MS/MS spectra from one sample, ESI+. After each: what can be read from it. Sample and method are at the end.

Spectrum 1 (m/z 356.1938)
164.107=6 = C10H14NO+
244.117=3
271.141=35 = C14H20N2NaO2+ (loss of C4H7NO)
272.142=6
331.219=1
356.194=100 = C18H27N3NaO3+ (precursor)
Call: Likely formula C18H27N3O3 ([M+Na]+, ion C18H27N3NaO3+). Another ion of the same compound would help confirm this. Estimated probability 0.85. RT = 3.0 min

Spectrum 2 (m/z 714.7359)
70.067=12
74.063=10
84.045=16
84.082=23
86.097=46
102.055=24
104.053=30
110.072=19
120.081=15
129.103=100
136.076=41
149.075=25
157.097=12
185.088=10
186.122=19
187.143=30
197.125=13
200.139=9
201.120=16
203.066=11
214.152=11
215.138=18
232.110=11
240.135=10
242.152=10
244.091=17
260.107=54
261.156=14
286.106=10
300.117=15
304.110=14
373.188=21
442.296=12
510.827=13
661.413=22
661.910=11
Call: Low-mass fragments fit 129.103 C6H13N2O+, 120.081 C8H10N+, 102.055 C4H8NO2+, 86.097 C5H12N+, 84.045 C4H6NO+. Possible markers: 86.097 (leucine or isoleucine immonium), 84.045 (glutamate or glutamine fragment). RT = 3.9 min

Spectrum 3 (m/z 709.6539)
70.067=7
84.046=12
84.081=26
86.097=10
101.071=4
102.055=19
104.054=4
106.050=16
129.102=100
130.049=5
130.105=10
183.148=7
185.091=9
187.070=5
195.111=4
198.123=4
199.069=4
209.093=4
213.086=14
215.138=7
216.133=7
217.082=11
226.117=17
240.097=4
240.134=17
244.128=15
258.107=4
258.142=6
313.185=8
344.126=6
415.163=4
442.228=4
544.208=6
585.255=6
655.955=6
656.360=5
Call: Low-mass fragments fit 130.049 C5H8NO3+, 106.050 C3H8NO3+, 102.055 C4H8NO2+, 86.097 C5H12N+, 84.081 C5H10N+. Possible markers: 84.081 (lysine or pipecolate immonium). RT = 3.0 min

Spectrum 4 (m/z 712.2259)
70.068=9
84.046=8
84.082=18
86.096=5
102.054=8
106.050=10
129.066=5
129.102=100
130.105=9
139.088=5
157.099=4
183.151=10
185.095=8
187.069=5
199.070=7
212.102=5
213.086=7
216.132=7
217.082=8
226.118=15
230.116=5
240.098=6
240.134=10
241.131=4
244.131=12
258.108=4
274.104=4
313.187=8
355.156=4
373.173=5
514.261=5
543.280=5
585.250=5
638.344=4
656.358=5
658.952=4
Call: Low-mass fragments fit 106.050 C3H8NO3+, 86.096 C5H12N+. RT = 2.9 min

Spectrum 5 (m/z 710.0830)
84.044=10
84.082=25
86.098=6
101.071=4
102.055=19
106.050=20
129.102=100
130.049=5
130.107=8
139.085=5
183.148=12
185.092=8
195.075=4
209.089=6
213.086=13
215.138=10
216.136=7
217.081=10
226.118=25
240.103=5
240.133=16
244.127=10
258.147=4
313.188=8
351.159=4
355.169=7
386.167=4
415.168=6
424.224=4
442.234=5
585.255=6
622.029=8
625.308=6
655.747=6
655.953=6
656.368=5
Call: Low-mass fragments fit 130.049 C5H8NO3+, 106.050 C3H8NO3+, 102.055 C4H8NO2+, 84.082 C5H10N+, 84.044 C4H6NO+. Possible markers: 84.082 (lysine or pipecolate immonium). RT = 3.0 min

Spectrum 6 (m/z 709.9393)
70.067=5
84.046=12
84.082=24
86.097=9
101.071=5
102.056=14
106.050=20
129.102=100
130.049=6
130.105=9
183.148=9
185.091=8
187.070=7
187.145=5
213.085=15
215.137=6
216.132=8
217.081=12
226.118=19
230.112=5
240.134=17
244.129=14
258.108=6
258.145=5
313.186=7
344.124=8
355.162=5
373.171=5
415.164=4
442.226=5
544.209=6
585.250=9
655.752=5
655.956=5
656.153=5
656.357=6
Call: Low-mass fragments fit 130.049 C5H8NO3+, 106.050 C3H8NO3+, 102.056 C4H8NO2+, 101.071 C4H9N2O+, 86.097 C5H12N+, 84.082 C5H10N+. Possible markers: 84.082 (lysine or pipecolate immonium). RT = 3.0 min

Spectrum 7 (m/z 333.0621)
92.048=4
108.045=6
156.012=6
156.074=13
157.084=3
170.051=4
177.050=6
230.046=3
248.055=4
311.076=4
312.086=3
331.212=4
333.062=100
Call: Composition C12H14N4NaO4S+; not identified further. RT = 3.9 min

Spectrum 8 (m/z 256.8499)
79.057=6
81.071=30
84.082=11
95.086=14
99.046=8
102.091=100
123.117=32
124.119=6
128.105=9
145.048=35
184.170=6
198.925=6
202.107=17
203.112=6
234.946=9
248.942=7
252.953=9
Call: No annotation. RT = 2.7 min

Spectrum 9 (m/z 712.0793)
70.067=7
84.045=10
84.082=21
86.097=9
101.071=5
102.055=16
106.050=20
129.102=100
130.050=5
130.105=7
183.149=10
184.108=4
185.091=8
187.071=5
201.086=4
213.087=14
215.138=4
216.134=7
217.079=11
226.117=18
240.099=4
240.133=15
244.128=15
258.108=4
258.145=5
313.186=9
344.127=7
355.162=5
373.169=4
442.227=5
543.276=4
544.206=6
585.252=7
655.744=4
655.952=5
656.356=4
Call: Low-mass fragments fit 106.050 C3H8NO3+, 102.055 C4H8NO2+, 101.071 C4H9N2O+, 86.097 C5H12N+, 84.082 C5H10N+, 84.045 C4H6NO+. Possible markers: 84.082 (lysine or pipecolate immonium). RT = 3.0 min

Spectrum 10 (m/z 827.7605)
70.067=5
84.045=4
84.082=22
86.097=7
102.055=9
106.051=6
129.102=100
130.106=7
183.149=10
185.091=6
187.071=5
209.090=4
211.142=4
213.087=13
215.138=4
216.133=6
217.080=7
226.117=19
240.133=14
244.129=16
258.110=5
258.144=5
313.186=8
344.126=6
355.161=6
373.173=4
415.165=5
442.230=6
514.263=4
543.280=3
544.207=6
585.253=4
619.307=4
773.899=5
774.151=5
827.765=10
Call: Low-mass fragments fit 106.051 C3H8NO3+, 102.055 C4H8NO2+, 86.097 C5H12N+, 84.082 C5H10N+. Possible markers: 84.082 (lysine or pipecolate immonium). RT = 3.0 min

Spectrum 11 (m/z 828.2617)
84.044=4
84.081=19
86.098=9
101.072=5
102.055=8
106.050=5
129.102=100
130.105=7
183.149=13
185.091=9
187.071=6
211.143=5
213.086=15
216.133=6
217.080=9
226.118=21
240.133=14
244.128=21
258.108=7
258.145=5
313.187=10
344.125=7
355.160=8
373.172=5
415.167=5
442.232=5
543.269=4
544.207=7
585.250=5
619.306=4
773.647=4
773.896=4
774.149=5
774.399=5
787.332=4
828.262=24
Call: Low-mass fragments fit 106.050 C3H8NO3+, 102.055 C4H8NO2+, 84.081 C5H10N+. Possible markers: 84.081 (lysine or pipecolate immonium). RT = 3.0 min

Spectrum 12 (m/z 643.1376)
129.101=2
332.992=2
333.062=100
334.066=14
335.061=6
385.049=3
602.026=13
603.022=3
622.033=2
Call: Ion formula probably C24H28N8NaO8S2+. Estimated probability 0.79. RT = 3.9 min

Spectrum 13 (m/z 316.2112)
81.071=9
84.081=10 = C5H10N+
102.091=100 = C5H12NO+
105.035=3
115.038=12 = C5H7O3+
116.108=6 = C6H14NO+
123.118=32
124.119=4
128.107=11 = C7H14NO+
149.058=5
277.915=3
316.214=22 = C16H30NO5+ (precursor)
Call: Likely formula C16H29NO5 ([M+H]+, ion C16H30NO5+). Class: Fatty Acyls. Estimated probability 0.90. RT = 1.8 min.
Candidates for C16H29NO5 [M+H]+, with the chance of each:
COC(=O)CCC(=O)OCCN1C(C)(C)CC(O)CC1(C)C: 0.11
CC1(C)CC(OC(=O)CCCC(=O)O)CC(C)(C)N1CCO (in silico): 0.03
COC(=O)CCC(=O)OC1CC(C)(C)N(CCO)C(C)(C)C1 (in silico): 0.03
other: 0.83

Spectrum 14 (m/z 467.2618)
297.155=4
382.209=42 = C20H29N3NaO3+ (loss of C4H7NO)
383.210=16
384.220=5
467.262=100 = C24H36N4NaO4+ (precursor)
Call: Ion formula probably C24H36N4NaO4+. Estimated probability 0.56. RT = 3.3 min.
Candidates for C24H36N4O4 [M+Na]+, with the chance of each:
CCCNC(=O)N(C)CC1Oc2ncc(C3=CCCC3)cc2C(=O)N(C(C)CO)CC1C: 0.07
CC(C)NC(=O)N1CCC(CC(=O)O)C(CCN2CC3CC(C2)c2cccc(=O)n2C3)C1: 0.04
other: 0.89

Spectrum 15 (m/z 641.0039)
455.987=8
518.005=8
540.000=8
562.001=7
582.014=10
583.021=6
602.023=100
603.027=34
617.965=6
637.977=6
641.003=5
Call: Likely inorganic or metal-containing ion. This scan alone may not settle the call. Estimated probability 0.67. RT = 2.2 min

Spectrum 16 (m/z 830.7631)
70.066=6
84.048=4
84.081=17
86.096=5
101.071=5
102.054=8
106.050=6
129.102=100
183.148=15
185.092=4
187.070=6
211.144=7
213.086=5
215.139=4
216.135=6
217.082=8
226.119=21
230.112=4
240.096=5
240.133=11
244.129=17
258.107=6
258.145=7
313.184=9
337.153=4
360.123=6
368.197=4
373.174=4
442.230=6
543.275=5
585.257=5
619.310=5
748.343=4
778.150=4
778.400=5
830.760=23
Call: Low-mass fragments fit 106.050 C3H8NO3+, 102.054 C4H8NO2+, 84.081 C5H10N+. Possible markers: 84.081 (lysine or pipecolate immonium). RT = 2.9 min

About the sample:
Species: Mus musculus
Mass spectrometer: impact
Study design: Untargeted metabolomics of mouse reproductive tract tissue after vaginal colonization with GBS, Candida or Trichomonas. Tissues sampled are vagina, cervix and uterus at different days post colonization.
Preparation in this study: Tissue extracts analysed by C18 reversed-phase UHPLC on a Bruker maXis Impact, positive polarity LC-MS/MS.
Method: C18 RP-UHPLC positive maXis Impact
Material: uterus
Treatment: GBS colonization
